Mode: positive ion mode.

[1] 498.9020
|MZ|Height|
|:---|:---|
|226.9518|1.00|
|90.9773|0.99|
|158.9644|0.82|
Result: Reads as salt cluster ion (C7H3O10F6Na6+). Confidence 0.96. Observed at 11.5 min.

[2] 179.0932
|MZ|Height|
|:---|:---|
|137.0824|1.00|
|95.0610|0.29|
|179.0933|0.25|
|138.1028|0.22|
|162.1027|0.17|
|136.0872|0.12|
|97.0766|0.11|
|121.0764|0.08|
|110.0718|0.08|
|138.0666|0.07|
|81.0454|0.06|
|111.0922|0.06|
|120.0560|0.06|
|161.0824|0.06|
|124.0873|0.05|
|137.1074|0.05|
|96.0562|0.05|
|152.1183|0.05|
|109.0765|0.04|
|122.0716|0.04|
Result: Likely formula C8H10N4O ([M+H]+, ion C8H11N4O+). Confidence 0.81. Observed at 11.1 min.
Assigned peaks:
179.0933 precursor
161.0824 C8H9N4+ (H2O lost)
138.0666 C6H8N3O+ (C2H3N lost)
137.0824 C6H9N4+ (C2H2O lost)
136.0872 C7H10N3+ (HNCO lost)
124.0873 C6H10N3+ (C2HNO lost)
122.0716 C6H8N3+ (C2H3NO lost)
121.0764 C7H9N2+ (CH2N2O lost)
120.0560 C6H6N3+ (C2H5NO lost)
111.0922 C6H11N2+ (C2N2O lost)
110.0718 C5H8N3+ (C3H3NO lost)
109.0765 C6H9N2+ (C2H2N2O lost)
97.0766 C5H9N2+ (C3H2N2O lost)
96.0562 C4H6N3+ (C4H5NO lost)
95.0610 C5H7N2+ (C3H4N2O lost)
81.0454 C4H5N2+ (C4H6N2O lost)

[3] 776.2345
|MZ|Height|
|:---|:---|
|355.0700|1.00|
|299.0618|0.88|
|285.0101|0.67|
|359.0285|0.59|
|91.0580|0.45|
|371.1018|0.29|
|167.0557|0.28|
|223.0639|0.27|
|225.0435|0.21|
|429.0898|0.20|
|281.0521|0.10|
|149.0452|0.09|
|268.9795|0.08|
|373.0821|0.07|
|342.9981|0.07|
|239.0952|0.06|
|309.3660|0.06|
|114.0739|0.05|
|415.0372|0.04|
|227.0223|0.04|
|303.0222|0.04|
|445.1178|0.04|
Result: Reads as siloxane background ion. Confidence 0.95. Observed at 11.3 min.

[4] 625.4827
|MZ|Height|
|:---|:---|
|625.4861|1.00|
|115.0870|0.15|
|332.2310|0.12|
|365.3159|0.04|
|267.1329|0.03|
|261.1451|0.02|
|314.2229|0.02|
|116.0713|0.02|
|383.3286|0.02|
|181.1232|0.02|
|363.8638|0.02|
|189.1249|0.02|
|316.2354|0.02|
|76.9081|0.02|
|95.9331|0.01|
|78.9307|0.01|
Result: Ion formula probably C38H66NaO5+. This ion alone may not settle the call. Observed at 11.6 min.

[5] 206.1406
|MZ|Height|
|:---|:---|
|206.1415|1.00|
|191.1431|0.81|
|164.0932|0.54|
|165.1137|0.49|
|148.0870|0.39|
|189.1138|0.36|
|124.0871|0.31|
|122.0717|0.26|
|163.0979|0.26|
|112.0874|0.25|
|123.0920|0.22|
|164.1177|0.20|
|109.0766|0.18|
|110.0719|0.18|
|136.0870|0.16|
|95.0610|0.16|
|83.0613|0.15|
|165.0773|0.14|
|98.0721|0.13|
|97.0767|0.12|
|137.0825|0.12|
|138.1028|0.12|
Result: Ion formula C10H16N5+; adduct and structure open. Confidence 0.97. Observed at 11.6 min.
Assigned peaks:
206.1415 precursor
189.1138 C10H13N4+ (NH3 lost)
165.1137 C8H13N4+ (C2H3N lost)
164.0932 C7H10N5+ (C3H6 lost)
163.0979 C8H11N4+ (C2H5N lost)
148.0870 C8H10N3+ (C2H6N2 lost)
138.1028 C7H12N3+ (C3H4N2 lost)
137.0825 C6H9N4+ (C4H7N lost)
136.0870 C7H10N3+ (C3H6N2 lost)
124.0871 C6H10N3+ (C4H6N2 lost)
123.0920 C7H11N2+ (C3H5N3 lost)
122.0717 C6H8N3+ (C4H8N2 lost)
112.0874 C5H10N3+ (C5H6N2 lost)
110.0719 C5H8N3+ (C5H8N2 lost)
109.0766 C6H9N2+ (C4H7N3 lost)
98.0721 C4H8N3+
97.0767 C5H9N2+
95.0610 C5H7N2+
83.0613 C4H7N2+

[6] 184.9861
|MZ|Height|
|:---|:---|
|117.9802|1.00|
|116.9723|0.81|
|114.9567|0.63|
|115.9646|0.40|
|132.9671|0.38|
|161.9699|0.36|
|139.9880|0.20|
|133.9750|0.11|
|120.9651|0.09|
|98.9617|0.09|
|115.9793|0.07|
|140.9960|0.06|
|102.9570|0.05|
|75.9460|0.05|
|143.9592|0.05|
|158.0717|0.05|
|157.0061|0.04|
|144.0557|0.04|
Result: Reads as inorganic or metal-containing ion. Confidence 0.80. Observed at 11.1 min.

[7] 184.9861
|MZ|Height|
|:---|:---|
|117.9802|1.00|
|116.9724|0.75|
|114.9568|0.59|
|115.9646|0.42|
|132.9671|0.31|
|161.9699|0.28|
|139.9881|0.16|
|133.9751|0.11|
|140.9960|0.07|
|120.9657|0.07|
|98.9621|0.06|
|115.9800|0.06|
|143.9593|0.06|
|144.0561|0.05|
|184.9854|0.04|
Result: Reads as inorganic or metal-containing ion. Confidence 0.80. Observed at 11.4 min.

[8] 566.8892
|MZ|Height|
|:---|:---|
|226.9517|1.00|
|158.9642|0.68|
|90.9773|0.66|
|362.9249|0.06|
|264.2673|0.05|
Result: Reads as inorganic or metal-containing ion. Confidence 0.80. Observed at 11.3 min.

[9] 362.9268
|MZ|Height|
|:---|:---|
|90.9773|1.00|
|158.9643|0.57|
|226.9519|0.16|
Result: Reads as salt cluster ion (C5H5O10Na6+). Confidence 0.94. Observed at 11.2 min.

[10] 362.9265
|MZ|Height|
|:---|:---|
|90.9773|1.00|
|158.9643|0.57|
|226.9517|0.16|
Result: Reads as salt cluster ion (C5H5O10Na6+). Confidence 0.94. Observed at 11.3 min.

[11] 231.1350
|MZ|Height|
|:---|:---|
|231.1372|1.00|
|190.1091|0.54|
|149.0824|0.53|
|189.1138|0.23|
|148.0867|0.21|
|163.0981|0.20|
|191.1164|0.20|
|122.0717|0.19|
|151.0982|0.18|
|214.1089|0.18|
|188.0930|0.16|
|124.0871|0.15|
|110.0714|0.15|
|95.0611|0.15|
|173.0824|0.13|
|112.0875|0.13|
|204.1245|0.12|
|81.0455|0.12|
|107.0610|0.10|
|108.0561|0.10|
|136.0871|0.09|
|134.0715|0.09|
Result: Ion formula probably C11H15N6+. This ion alone may not settle the call. Confidence 0.87. Observed at 11.2 min.
Assigned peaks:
231.1372 precursor
214.1089 C11H12N5+ (NH3 lost)
204.1245 C10H14N5+ (HCN lost)
191.1164 C9H13N5+•
190.1091 C9H12N5+ (C2H3N lost)
189.1138 C10H13N4+ (CH2N2 lost)
188.0930 C9H10N5+ (C2H5N lost)
173.0824 C9H9N4+ (C2H6N2 lost)
163.0981 C8H11N4+ (C3H4N2 lost)
151.0982 C7H11N4+ (C4H4N2 lost)
149.0824 C7H9N4+ (C4H6N2 lost)
148.0867 C8H10N3+ (C3H5N3 lost)
136.0871 C7H10N3+ (C4H5N3 lost)
134.0715 C7H8N3+ (C4H7N3 lost)
124.0871 C6H10N3+
122.0717 C6H8N3+
112.0875 C5H10N3+
110.0714 C5H8N3+
108.0561 C5H6N3+
107.0610 C6H7N2+
95.0611 C5H7N2+
81.0455 C4H5N2+

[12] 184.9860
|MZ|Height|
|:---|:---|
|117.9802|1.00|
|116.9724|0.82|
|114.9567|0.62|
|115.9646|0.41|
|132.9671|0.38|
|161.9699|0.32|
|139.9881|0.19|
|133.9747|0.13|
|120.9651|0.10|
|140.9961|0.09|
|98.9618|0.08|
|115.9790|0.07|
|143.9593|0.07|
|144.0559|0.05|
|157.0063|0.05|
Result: Reads as inorganic or metal-containing ion. Confidence 0.80. Observed at 11.2 min.

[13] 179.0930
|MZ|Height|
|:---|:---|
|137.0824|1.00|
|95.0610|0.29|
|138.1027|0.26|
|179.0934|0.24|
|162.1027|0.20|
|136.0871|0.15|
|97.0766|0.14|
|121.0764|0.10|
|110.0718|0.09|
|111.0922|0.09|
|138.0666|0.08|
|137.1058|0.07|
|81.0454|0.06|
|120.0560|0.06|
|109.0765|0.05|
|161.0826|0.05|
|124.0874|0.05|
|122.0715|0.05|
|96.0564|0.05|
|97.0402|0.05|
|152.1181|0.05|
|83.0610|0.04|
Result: Likely formula C8H10N4O ([M+H]+, ion C8H11N4O+). Confidence 0.81. Observed at 11.3 min.
Assigned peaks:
179.0934 precursor
161.0826 C8H9N4+ (H2O lost)
138.0666 C6H8N3O+ (C2H3N lost)
137.0824 C6H9N4+ (C2H2O lost)
136.0871 C7H10N3+ (HNCO lost)
124.0874 C6H10N3+ (C2HNO lost)
122.0715 C6H8N3+ (C2H3NO lost)
121.0764 C7H9N2+ (CH2N2O lost)
120.0560 C6H6N3+ (C2H5NO lost)
111.0922 C6H11N2+ (C2N2O lost)
110.0718 C5H8N3+ (C3H3NO lost)
109.0765 C6H9N2+ (C2H2N2O lost)
97.0766 C5H9N2+ (C3H2N2O lost)
97.0402 C4H5N2O+ (C4H6N2 lost)
96.0564 C4H6N3+ (C4H5NO lost)
95.0610 C5H7N2+ (C3H4N2O lost)
83.0610 C4H7N2+ (C4H4N2O lost)
81.0454 C4H5N2+ (C4H6N2O lost)

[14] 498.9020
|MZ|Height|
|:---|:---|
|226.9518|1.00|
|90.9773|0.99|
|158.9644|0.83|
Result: Reads as salt cluster ion (C7H3O10F6Na6+). Confidence 0.96. Observed at 11.6 min.

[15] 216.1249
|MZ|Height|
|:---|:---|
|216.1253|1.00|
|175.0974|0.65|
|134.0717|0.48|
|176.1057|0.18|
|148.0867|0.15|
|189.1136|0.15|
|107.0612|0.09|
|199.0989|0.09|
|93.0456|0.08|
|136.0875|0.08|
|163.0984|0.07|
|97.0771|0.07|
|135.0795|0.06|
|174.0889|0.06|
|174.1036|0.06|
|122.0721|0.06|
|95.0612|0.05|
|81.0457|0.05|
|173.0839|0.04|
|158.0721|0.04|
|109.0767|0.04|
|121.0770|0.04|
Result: Ion formula C11H14N5+; adduct and structure open. Confidence 1.00. Observed at 11.5 min.
Assigned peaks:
216.1253 precursor
199.0989 C11H11N4+ (NH3 lost)
189.1136 C10H13N4+ (HCN lost)
176.1057 C9H12N4+•
174.1036 C10H12N3+ (CH2N2 lost)
163.0984 C8H11N4+ (C3H3N lost)
158.0721 C9H8N3+ (C2H6N2 lost)
148.0867 C8H10N3+ (C3H4N2 lost)
136.0875 C7H10N3+ (C4H4N2 lost)
134.0717 C7H8N3+ (C4H6N2 lost)
122.0721 C6H8N3+ (C5H6N2 lost)
121.0770 C7H9N2+ (C4H5N3 lost)
109.0767 C6H9N2+
107.0612 C6H7N2+
97.0771 C5H9N2+
95.0612 C5H7N2+
93.0456 C5H5N2+
81.0457 C4H5N2+

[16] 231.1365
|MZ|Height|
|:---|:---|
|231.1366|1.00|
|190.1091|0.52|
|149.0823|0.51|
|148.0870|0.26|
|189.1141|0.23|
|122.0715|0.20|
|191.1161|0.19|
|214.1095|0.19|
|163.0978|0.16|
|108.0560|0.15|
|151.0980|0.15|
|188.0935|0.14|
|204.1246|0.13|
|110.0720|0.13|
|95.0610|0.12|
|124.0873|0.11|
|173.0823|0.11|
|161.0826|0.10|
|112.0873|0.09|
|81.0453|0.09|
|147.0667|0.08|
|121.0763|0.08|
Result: Ion formula probably C11H15N6+. This ion alone may not settle the call. Confidence 0.81. Observed at 11.3 min.
Assigned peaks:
231.1366 precursor
214.1095 C11H12N5+ (NH3 lost)
204.1246 C10H14N5+ (HCN lost)
190.1091 C9H12N5+ (C2H3N lost)
189.1141 C10H13N4+ (CH2N2 lost)
188.0935 C9H10N5+ (C2H5N lost)
173.0823 C9H9N4+ (C2H6N2 lost)
163.0978 C8H11N4+ (C3H4N2 lost)
161.0826 C8H9N4+ (C3H6N2 lost)
151.0980 C7H11N4+ (C4H4N2 lost)
149.0823 C7H9N4+ (C4H6N2 lost)
148.0870 C8H10N3+ (C3H5N3 lost)
147.0667 C7H7N4+ (C4H8N2 lost)
124.0873 C6H10N3+
122.0715 C6H8N3+
121.0763 C7H9N2+
112.0873 C5H10N3+
110.0720 C5H8N3+
108.0560 C5H6N3+
95.0610 C5H7N2+
81.0453 C4H5N2+

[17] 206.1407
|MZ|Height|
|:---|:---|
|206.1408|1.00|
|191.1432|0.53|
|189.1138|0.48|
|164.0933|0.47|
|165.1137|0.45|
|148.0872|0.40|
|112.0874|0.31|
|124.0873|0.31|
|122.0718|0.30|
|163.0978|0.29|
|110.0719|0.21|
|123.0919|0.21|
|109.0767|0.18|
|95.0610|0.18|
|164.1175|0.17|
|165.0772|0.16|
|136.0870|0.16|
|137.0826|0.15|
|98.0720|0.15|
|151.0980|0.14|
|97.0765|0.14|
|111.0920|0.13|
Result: Ion formula C10H16N5+; adduct and structure open. Confidence 0.97. Observed at 11.4 min.
Assigned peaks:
206.1408 precursor
189.1138 C10H13N4+ (NH3 lost)
165.1137 C8H13N4+ (C2H3N lost)
164.0933 C7H10N5+ (C3H6 lost)
163.0978 C8H11N4+ (C2H5N lost)
151.0980 C7H11N4+ (C3H5N lost)
148.0872 C8H10N3+ (C2H6N2 lost)
137.0826 C6H9N4+ (C4H7N lost)
136.0870 C7H10N3+ (C3H6N2 lost)
124.0873 C6H10N3+ (C4H6N2 lost)
123.0919 C7H11N2+ (C3H5N3 lost)
122.0718 C6H8N3+ (C4H8N2 lost)
112.0874 C5H10N3+ (C5H6N2 lost)
111.0920 C6H11N2+ (C4H5N3 lost)
110.0719 C5H8N3+ (C5H8N2 lost)
109.0767 C6H9N2+ (C4H7N3 lost)
98.0720 C4H8N3+
97.0765 C5H9N2+
95.0610 C5H7N2+

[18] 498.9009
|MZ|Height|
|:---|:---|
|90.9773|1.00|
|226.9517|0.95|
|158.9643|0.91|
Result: Reads as salt cluster ion (C7H3O10F6Na6+). Confidence 0.96. Observed at 11.2 min.

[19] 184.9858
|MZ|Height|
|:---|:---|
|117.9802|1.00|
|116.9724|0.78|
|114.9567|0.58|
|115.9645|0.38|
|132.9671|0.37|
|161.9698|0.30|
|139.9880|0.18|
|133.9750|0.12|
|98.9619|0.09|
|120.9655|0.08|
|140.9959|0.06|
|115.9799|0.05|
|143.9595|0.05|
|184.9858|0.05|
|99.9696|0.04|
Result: Reads as inorganic or metal-containing ion. Confidence 0.80. Observed at 11.5 min.

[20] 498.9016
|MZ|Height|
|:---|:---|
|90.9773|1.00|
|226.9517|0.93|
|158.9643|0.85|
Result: Reads as salt cluster ion (C7H3O10F6Na6+). Confidence 0.96. Observed at 11.4 min.

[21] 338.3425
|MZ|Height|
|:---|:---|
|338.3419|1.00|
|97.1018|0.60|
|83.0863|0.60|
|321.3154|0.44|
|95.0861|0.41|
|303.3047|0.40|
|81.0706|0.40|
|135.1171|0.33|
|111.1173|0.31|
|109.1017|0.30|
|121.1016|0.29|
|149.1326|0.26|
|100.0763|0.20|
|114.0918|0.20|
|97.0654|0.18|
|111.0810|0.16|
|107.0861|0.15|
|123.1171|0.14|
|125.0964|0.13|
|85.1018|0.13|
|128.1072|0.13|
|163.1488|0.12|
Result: Likely formula C22H43NO ([M+H]+, ion C22H44NO+). Likely class: Fatty Acyls. Confidence 0.98. Observed at 11.2 min.
Assigned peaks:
338.3419 precursor
321.3154 C22H41O+ (NH3 lost)
303.3047 C22H39+ (H2O + NH3 lost)
163.1488 C12H19+
149.1326 C11H17+
135.1171 C10H15+
128.1072 C7H14NO+
125.0964 C8H13O+
123.1171 C9H15+
121.1016 C9H13+
114.0918 C6H12NO+
111.1173 C8H15+
111.0810 C7H11O+
109.1017 C8H13+
107.0861 C8H11+
100.0763 C5H10NO+
97.1018 C7H13+
97.0654 C6H9O+
95.0861 C7H11+
85.1018 C6H13+
83.0863 C6H11+
81.0706 C6H9+

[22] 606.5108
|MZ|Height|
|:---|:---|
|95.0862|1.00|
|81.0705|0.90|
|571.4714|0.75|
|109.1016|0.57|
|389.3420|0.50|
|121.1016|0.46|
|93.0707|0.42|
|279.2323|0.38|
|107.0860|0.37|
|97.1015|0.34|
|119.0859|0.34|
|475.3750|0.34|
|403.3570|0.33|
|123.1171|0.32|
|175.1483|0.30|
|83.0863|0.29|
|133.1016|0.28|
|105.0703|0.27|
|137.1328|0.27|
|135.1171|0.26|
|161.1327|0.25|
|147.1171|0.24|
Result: Likely formula C37H64O5 ([M+NH4]+, ion C37H68NO5+). Confidence 0.70. Observed at 11.3 min.
Assigned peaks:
403.3570 C27H47O2+
389.3420 C26H45O2+
279.2323 C18H31O2+
175.1483 C13H19+
161.1327 C12H17+
147.1171 C11H15+
137.1328 C10H17+
135.1171 C10H15+
133.1016 C10H13+
123.1171 C9H15+
121.1016 C9H13+
119.0859 C9H11+
109.1016 C8H13+
107.0860 C8H11+
105.0703 C8H9+
97.1015 C7H13+
95.0862 C7H11+
93.0707 C7H9+
83.0863 C6H11+
81.0705 C6H9+

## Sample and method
Sample origin: Mus musculus
MS platform: Q Exactive
Study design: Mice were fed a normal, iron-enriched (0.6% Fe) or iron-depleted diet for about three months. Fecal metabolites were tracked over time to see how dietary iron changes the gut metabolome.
Health: healthy
Extract: methanol-water (4:1)
Material: feces
Method: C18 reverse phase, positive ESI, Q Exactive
Time: day 96
Treatment: iron-deficient diet
Title: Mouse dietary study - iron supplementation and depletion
